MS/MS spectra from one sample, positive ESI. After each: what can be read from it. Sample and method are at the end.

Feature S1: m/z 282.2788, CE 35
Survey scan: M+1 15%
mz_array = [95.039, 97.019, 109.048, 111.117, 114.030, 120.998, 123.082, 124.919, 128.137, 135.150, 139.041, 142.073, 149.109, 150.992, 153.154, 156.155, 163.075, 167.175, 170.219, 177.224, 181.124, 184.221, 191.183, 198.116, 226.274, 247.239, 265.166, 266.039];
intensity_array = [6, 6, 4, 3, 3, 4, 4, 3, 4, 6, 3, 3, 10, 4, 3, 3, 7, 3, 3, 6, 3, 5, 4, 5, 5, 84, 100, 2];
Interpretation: Best ion formula, uncertain: C18H36NO+. Some main peaks are unassigned, so the spectrum may be mixed. Retention time: 6064 s.

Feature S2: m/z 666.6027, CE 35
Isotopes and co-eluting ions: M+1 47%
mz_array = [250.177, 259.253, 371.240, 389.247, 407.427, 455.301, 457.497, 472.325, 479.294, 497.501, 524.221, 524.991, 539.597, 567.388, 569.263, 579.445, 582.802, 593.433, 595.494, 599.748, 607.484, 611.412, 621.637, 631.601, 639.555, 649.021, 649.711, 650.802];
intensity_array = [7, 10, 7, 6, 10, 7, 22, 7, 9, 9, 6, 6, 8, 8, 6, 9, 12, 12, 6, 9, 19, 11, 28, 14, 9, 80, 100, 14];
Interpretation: Best ion formula, uncertain: C41H80NO5+. A better scan would help confirm this. Some main peaks are unassigned, so the spectrum may be mixed. Retention time: 6065 s.

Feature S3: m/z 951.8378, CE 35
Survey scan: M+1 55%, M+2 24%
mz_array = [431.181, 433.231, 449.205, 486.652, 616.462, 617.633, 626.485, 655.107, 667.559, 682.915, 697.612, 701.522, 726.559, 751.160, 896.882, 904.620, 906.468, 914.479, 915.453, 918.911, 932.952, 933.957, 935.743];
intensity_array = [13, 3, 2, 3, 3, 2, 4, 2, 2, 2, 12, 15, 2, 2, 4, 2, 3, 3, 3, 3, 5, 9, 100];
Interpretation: Best ion formula, uncertain: C62H111O6+. Some main peaks are unassigned, so the spectrum may be mixed. Retention time: 6065 s.

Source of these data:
Mass spectrometer: LTQ-FT (Thermo Fisher Scientific)
This injection: blank or medium control
Title: LC-MS analysis of parsley
